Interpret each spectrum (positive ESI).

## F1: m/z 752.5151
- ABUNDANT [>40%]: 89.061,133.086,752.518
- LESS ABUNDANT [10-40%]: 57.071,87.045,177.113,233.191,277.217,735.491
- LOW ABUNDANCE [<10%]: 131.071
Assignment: Low-mass fragments fit 133.086 C6H13O3+, 131.071 C6H11O3+, 89.061 C4H9O2+, 87.045 C4H7O2+. Eluted at 74 s.

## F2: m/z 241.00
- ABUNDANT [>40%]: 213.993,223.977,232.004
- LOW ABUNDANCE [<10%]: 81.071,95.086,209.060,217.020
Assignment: No confident match or formula. Eluted at 81 s.

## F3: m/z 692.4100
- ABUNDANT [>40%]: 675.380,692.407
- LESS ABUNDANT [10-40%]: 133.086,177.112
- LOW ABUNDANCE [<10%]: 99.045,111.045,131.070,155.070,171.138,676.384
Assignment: Low-mass fragments fit 133.086 C6H13O3+, 131.070 C6H11O3+, 111.045 C6H7O2+, 99.045 C5H7O2+. Eluted at 83 s.

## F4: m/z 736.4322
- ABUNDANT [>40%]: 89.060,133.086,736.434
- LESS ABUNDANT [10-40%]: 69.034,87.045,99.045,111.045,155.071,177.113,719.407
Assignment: Low-mass fragments fit 155.071 C8H11O3+, 133.086 C6H13O3+, 111.045 C6H7O2+, 99.045 C5H7O2+, 89.060 C4H9O2+, 87.045 C4H7O2+. Eluted at 83 s.

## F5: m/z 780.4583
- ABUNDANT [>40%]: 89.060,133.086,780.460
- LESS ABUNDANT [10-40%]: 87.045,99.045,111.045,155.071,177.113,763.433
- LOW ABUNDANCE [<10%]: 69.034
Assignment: Low-mass fragments fit 155.071 C8H11O3+, 133.086 C6H13O3+, 111.045 C6H7O2+, 99.045 C5H7O2+, 89.060 C4H9O2+, 87.045 C4H7O2+. Eluted at 84 s.

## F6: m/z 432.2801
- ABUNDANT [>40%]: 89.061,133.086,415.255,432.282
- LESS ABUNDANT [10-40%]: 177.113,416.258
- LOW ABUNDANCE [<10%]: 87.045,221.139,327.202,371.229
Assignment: Low-mass fragments fit 133.086 C6H13O3+, 89.061 C4H9O2+. Eluted at 87 s.

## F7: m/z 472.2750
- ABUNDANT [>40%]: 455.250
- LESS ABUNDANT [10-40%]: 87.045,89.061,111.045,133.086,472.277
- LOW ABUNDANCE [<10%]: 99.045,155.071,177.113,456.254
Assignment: Low-mass fragments fit 155.071 C8H11O3+, 133.086 C6H13O3+, 111.045 C6H7O2+, 99.045 C5H7O2+, 89.061 C4H9O2+, 87.045 C4H7O2+. Eluted at 88 s.

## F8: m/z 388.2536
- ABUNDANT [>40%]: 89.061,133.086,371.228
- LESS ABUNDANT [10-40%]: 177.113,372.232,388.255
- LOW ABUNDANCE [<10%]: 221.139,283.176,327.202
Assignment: Low-mass fragments fit 133.086 C6H13O3+, 89.061 C4H9O2+. Eluted at 90 s.

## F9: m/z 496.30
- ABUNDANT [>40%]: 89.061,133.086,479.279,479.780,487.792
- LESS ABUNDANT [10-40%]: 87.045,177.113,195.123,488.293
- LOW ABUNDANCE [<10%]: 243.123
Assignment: Low-mass fragments fit 133.086 C6H13O3+, 89.061 C4H9O2+, 87.045 C4H7O2+. Eluted at 92 s.

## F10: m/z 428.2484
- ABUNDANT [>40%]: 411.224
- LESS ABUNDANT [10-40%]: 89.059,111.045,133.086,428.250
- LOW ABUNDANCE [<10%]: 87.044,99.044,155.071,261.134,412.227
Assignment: Low-mass fragments fit 155.071 C8H11O3+, 133.086 C6H13O3+, 111.045 C6H7O2+, 89.059 C4H9O2+, 87.044 C4H7O2+. Eluted at 93 s.

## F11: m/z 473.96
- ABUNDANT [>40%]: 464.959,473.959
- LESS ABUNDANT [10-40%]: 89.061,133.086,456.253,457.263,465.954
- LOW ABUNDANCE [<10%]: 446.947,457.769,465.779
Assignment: Likely inorganic or metal-containing ion. (p = 0.80). Eluted at 100 s.

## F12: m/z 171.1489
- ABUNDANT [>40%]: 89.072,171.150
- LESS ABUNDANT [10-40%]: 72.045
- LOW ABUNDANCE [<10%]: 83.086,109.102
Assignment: Low-mass fragments fit 109.102 C8H13+, 89.072 C3H9N2O+, 83.086 C6H11+. Eluted at 101 s.

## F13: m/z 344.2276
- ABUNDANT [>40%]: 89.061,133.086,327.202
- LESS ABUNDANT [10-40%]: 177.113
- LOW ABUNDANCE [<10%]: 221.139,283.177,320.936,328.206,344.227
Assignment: Low-mass fragments fit 133.086 C6H13O3+, 89.061 C4H9O2+. Eluted at 102 s.

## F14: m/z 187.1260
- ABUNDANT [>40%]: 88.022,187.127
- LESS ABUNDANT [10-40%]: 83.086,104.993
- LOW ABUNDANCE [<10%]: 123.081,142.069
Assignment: Low-mass fragments fit 83.086 C6H11+. Eluted at 103 s.

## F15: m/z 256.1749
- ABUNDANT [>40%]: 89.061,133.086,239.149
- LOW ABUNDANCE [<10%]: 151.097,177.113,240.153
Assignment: Unassigned. Eluted at 103 s.

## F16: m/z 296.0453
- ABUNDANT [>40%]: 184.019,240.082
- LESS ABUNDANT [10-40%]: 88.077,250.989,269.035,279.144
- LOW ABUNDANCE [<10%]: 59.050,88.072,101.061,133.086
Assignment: Low-mass fragments fit 88.077 C4H10NO+. Eluted at 104 s.

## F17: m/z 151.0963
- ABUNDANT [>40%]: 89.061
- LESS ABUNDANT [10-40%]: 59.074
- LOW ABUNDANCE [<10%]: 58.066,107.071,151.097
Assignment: Low-mass fragments fit 89.061 C4H9O2+. Eluted at 105 s.

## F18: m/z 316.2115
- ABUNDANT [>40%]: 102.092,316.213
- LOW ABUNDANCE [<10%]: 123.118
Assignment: Low-mass fragments fit 123.118 C9H15+, 102.092 C5H12NO+. Eluted at 112 s.

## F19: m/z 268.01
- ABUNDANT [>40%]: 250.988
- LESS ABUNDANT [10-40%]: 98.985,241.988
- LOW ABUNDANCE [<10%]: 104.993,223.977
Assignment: Likely inorganic or metal-containing ion. (p = 0.80). Eluted at 112 s.

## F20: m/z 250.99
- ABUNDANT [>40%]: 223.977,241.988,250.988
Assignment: Likely inorganic or metal-containing ion. (p = 0.80). Eluted at 122 s.

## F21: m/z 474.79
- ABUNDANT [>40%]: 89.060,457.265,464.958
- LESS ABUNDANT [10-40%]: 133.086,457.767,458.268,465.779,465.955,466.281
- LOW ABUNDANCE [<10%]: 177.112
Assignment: Low-mass fragments fit 133.086 C6H13O3+, 89.060 C4H9O2+. Eluted at 123 s.

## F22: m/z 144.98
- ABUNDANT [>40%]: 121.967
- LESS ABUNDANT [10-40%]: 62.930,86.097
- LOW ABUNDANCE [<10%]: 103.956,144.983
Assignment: Likely inorganic or metal-containing ion. (p = 0.80). Eluted at 126 s.

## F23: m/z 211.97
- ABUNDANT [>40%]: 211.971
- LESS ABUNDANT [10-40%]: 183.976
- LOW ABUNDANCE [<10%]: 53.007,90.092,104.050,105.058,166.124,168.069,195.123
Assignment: No confident match or formula. Eluted at 133 s.

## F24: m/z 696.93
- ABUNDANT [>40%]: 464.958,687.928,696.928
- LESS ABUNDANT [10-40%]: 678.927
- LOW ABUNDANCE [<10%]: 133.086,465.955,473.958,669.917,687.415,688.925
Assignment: Likely inorganic or metal-containing ion. (p = 0.80). Eluted at 134 s.

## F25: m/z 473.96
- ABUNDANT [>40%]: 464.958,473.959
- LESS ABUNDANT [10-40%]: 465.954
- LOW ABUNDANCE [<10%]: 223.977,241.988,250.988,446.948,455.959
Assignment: Likely inorganic or metal-containing ion. (p = 0.80). Eluted at 142 s.

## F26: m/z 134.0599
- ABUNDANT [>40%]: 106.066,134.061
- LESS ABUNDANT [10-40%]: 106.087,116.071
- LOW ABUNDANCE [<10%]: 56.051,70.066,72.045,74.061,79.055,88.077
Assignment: Low-mass fragments fit 106.066 C7H8N+, 72.045 C3H6NO+. Eluted at 143 s.

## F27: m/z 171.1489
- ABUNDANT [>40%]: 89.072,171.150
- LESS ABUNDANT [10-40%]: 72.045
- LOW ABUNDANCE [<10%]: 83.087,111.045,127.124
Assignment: Low-mass fragments fit 127.124 C7H15N2+, 89.072 C3H9N2O+. Eluted at 144 s.

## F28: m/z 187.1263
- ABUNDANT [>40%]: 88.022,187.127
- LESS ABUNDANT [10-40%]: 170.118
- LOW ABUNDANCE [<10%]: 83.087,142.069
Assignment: Not annotated. Eluted at 146 s.

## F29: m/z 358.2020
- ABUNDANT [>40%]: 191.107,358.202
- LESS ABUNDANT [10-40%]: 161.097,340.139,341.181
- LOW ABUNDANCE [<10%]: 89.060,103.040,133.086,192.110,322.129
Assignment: Low-mass fragments fit 133.086 C6H13O3+, 103.040 C4H7O3+, 89.060 C4H9O2+. Eluted at 149 s.

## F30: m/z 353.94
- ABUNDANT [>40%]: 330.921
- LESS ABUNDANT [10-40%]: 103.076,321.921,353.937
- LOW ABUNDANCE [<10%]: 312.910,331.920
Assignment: Likely inorganic or metal-containing ion. (p = 0.80). Eluted at 150 s.

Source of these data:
Instrument: Q Exactive
Study design: A spectral library of chemical standards of compounds identified in root exudates of Avena barbata.
Preparation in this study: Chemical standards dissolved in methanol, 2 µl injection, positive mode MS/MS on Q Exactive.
Method: positive mode MS/MS, Q Exactive, 2 µl injection
Extract: methanol
Material: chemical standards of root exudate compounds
Run type: standard
Title: Library of exudate compounds
